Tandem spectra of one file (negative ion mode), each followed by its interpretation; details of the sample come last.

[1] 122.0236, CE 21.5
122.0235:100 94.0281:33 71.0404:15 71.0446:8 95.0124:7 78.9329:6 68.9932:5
Losses from the precursor: HCN to 95.0124, CO to 94.0281. Observed at 522 s.

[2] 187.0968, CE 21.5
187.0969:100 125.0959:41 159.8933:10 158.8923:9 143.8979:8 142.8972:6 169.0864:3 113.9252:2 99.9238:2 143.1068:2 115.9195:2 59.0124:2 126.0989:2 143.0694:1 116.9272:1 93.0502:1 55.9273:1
Likely inorganic or metal-containing ion. A better scan would help confirm this. Confidence 0.78. Observed at 517 s.

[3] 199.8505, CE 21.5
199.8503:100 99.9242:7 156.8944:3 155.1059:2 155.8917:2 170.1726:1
Likely inorganic or metal-containing ion. Confidence 0.80. Observed at 525 s.

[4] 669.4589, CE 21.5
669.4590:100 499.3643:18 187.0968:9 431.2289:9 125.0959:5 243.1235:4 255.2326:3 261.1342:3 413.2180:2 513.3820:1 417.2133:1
Ion formula probably C37H65O10-. Observed at 520 s.
Peaks: 669.4590 C37H65O10- (precursor); 499.3643 C28H51O7-; 431.2289 C21H35O9-; 413.2180 C21H33O8-; 261.1342 C12H21O6-; 255.2326 C16H31O2-; 243.1235 C12H19O5-; 187.0968 C9H15O4-

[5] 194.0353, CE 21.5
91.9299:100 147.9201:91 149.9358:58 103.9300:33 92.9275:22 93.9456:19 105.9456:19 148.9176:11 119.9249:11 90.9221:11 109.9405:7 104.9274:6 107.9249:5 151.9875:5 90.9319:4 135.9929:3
Likely inorganic or metal-containing ion. Confidence 0.80. The spectrum may be mixed. Observed at 520 s.

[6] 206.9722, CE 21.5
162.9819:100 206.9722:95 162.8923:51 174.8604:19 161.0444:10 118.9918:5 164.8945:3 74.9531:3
Likely inorganic or metal-containing ion. Confidence 0.80. Observed at 525 s.

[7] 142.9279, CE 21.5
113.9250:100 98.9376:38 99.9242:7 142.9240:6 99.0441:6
Likely inorganic or metal-containing ion. Confidence 0.80. Observed at 525 s.

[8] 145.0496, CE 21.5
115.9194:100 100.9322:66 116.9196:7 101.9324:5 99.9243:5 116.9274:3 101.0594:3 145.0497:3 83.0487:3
Likely inorganic or metal-containing ion. Confidence 0.80. The spectrum may be mixed. Observed at 517 s.

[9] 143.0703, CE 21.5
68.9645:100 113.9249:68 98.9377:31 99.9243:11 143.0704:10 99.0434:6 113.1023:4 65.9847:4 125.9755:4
Likely inorganic or metal-containing ion. A better scan would help confirm this. Confidence 0.78. The spectrum may be mixed. Observed at 522 s.

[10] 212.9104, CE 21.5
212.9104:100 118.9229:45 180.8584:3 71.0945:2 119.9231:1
Likely inorganic or metal-containing ion. Confidence 0.80. Observed at 523 s.

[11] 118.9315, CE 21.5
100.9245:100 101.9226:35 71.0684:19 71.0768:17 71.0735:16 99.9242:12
Likely inorganic or metal-containing ion. Confidence 0.80. The spectrum may be mixed. Observed at 518 s.

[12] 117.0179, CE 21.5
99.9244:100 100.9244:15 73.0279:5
Likely inorganic or metal-containing ion. Confidence 0.80. The spectrum may be mixed. Observed at 525 s.

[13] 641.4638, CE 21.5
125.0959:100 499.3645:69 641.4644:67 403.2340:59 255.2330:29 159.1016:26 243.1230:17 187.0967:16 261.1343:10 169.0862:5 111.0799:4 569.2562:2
Composition C36H65O9-; not identified further. Class: Fatty Acyls. Confidence 0.98. Observed at 517 s.
Peaks: 641.4644 C36H65O9- (precursor); 499.3645 C28H51O7-; 403.2340 C20H35O8-; 261.1343 C12H21O6-; 255.2330 C16H31O2-; 243.1230 C12H19O5-; 187.0967 C9H15O4-; 169.0862 C9H13O3-; 159.1016 C8H15O3-

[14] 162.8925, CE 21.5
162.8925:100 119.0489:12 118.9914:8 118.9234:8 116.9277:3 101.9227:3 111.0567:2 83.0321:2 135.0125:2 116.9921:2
Likely inorganic or metal-containing ion. A better scan would help confirm this. Confidence 0.78. Observed at 518 s.

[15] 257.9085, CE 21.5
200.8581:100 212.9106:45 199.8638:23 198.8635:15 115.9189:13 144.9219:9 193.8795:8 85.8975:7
Likely inorganic or metal-containing ion. Confidence 0.80. Observed at 517 s.

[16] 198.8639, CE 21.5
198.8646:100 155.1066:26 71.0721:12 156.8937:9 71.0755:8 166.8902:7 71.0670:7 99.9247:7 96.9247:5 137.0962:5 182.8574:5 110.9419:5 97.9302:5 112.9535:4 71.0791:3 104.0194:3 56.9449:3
Likely inorganic or metal-containing ion. Confidence 0.80. The spectrum may be mixed. Observed at 516 s.

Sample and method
Organism: Solanum lycopersicum
Mass spectrometer: Thermo Q Exactive Plus Orbitrap
Material: roots
Strain: Moneymaker
Method: C30 reversed phase, negative mode
Treatment: control (no waterlogging)
Extract: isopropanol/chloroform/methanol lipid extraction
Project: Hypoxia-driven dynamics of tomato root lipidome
